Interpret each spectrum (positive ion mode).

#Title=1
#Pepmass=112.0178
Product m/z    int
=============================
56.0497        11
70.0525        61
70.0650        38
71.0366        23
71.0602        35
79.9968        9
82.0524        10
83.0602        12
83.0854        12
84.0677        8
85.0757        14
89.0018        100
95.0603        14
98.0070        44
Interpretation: No confident match or formula. RT 533 s.

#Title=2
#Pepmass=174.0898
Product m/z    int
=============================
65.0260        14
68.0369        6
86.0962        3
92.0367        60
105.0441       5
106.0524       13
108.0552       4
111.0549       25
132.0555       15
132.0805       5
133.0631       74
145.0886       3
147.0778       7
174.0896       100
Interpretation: Low-mass fragments fit 132.0805 C9H10N+, 132.0555 C7H6N3+, 108.0552 C5H6N3+, 105.0441 C6H5N2+. RT 533 s.

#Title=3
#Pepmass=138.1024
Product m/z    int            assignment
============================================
54.0340        8              C3H4N+
56.0496        95             C3H6N+
69.0447        32             C3H5N2+
70.0284        19
81.0445        13             C4H5N2+
83.0602        15             C4H7N2+
95.0603        17             C5H7N2+
96.0554        87             C4H6N3+
97.0394        27
97.0758        32             C5H9N2+
111.0551       98
120.0554       15
121.0761       11             C7H9N2+
138.1021       100            precursor
Interpretation: Composition C7H12N3+; not identified further. RT 534 s.

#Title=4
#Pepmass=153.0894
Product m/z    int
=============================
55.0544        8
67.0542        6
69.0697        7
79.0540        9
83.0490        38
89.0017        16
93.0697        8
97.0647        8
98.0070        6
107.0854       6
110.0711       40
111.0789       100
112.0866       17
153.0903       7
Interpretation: Composition C9H13O2+; not identified further. Some main peaks are unassigned, so the spectrum may be mixed. RT 536 s.

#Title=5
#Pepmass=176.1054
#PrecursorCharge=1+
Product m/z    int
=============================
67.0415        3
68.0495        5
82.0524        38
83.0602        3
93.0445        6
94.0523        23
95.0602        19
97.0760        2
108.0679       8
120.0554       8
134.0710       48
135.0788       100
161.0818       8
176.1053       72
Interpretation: Low-mass fragments fit 161.0818 C8H9N4+, 134.0710 C7H8N3+, 120.0554 C6H6N3+, 68.0495 C4H6N+. RT 536 s.

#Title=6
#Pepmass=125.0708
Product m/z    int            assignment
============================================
54.0340        1
55.0374        2
55.0543        2
69.0698        2
79.0540        2
81.0447        4              C4H5N2+
81.0697        2
82.0478        6
83.0602        100            C4H7N2+
84.0441        8              C4H6NO+
84.0633        8
95.0601        4              C5H7N2+
97.0647        1
97.0708        2
Interpretation: Likely formula C6H8N2O ([M+H]+, ion C6H9N2O+). RT 537 s.

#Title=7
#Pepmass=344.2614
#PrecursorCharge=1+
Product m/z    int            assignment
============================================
54.9386        5
55.0545        9              C4H7+
69.0698        12             C5H9+
74.9545        5
81.0698        11             C6H9+
83.0854        7              C6H11+
172.8622       6
240.2679       10             C16H34N+
298.2553       7              C18H36NS+
327.2294       6
344.2609       100            precursor
Interpretation: Ion formula probably C19H38NO2S+. RT 537 s.
Chance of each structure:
  2-amino-3-[(Z)-hexadec-9-enyl]sulfanylpropanoic acid, CCCCCCC=CCCCCCCCCSCC(N)C(=O)O as [M+H]+ (0.09)
  CSC(C)(C)CCCC(C)CC=CC(C)=CC(=O)OC(C)C as [M+NH4]+ (0.04)
  other (0.87)

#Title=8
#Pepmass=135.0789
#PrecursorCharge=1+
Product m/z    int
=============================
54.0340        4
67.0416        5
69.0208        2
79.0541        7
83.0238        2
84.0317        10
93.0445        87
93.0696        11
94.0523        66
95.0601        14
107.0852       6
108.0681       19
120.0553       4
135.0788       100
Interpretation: Mass differences fit HCN to 108.0681. Low-mass fragments fit 120.0553 C6H6N3+, 107.0852 C8H11+, 95.0601 C5H7N2+, 93.0696 C7H9+, 93.0445 C5H5N2+, 79.0541 C6H7+. RT 540 s.

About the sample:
Sample origin: Mus musculus
MS platform: Q Exactive
Data set: Undernourished Mouse Metabolomics Protein Restriction
Accession: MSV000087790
